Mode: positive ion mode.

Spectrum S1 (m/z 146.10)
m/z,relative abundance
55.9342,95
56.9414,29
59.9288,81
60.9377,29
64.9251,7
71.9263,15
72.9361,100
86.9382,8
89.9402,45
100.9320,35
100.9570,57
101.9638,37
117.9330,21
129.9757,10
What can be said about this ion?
Likely inorganic or metal-containing ion. Observed at 636 s.

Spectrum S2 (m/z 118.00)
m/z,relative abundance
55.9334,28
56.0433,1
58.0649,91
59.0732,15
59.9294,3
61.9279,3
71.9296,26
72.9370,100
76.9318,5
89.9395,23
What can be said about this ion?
Likely inorganic or metal-containing ion. Observed at 636 s.

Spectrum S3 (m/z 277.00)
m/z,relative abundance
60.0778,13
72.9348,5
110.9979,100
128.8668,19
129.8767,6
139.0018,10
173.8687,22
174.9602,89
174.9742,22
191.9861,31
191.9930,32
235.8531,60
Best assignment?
Likely inorganic or metal-containing ion. A better scan would help confirm this. Observed at 636 s.

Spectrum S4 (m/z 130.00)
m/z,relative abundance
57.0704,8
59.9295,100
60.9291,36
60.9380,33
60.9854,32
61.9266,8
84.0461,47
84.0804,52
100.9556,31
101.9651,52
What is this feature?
Likely inorganic or metal-containing ion. Observed at 636 s.

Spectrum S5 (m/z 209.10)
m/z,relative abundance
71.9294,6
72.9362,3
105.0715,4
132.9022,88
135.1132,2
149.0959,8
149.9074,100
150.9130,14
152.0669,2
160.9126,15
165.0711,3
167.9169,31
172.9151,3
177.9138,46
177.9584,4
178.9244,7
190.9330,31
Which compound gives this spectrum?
Likely inorganic or metal-containing ion. Observed at 637 s.

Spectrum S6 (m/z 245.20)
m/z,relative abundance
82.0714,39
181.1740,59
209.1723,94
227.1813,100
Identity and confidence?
Likely inorganic or metal-containing ion. A better scan would help confirm this. Observed at 637 s.

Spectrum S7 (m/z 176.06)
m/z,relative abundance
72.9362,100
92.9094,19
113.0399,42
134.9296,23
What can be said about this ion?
Likely inorganic or metal-containing ion. A better scan would help confirm this. Observed at 637 s.

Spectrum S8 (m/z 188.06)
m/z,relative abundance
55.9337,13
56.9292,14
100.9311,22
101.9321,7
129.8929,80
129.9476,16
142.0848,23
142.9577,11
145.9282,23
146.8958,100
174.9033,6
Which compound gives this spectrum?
Likely inorganic or metal-containing ion. A better scan would help confirm this. Observed at 638 s.

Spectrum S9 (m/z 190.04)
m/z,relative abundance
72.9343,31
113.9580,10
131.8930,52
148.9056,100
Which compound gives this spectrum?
Likely inorganic or metal-containing ion. A better scan would help confirm this. Observed at 638 s.

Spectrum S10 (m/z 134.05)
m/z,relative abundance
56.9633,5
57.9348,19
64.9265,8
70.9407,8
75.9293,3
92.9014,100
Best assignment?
Likely inorganic or metal-containing ion. Observed at 638 s.

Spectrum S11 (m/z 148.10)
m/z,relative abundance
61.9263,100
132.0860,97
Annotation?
Likely inorganic or metal-containing ion. A better scan would help confirm this. Observed at 638 s.

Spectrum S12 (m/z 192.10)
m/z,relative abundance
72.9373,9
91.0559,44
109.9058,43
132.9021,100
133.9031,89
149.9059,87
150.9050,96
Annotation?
Likely inorganic or metal-containing ion. Observed at 638 s.

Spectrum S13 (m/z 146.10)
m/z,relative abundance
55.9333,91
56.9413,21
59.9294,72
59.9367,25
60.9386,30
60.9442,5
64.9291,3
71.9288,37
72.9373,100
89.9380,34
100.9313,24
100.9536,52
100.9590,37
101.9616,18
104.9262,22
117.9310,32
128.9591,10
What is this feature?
Likely inorganic or metal-containing ion. Observed at 638 s.

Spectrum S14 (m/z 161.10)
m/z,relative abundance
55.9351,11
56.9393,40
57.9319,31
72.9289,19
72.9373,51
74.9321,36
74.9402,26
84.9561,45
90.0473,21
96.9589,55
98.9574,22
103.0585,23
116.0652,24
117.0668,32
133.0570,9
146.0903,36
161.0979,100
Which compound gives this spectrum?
Likely inorganic or metal-containing ion. A better scan would help confirm this. Observed at 638 s.

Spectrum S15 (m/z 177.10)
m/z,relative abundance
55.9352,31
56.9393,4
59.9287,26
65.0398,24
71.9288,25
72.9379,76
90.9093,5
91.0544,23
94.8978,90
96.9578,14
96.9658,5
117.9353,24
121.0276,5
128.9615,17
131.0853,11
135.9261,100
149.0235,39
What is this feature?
Likely inorganic or metal-containing ion. A better scan would help confirm this. Observed at 639 s.

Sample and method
Mass spectrometer: ABI Sciex 5600 TripleTOF
Preparation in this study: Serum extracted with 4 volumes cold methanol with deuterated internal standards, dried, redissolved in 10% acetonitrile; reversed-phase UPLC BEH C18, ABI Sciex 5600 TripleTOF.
Run type: standard
Sample: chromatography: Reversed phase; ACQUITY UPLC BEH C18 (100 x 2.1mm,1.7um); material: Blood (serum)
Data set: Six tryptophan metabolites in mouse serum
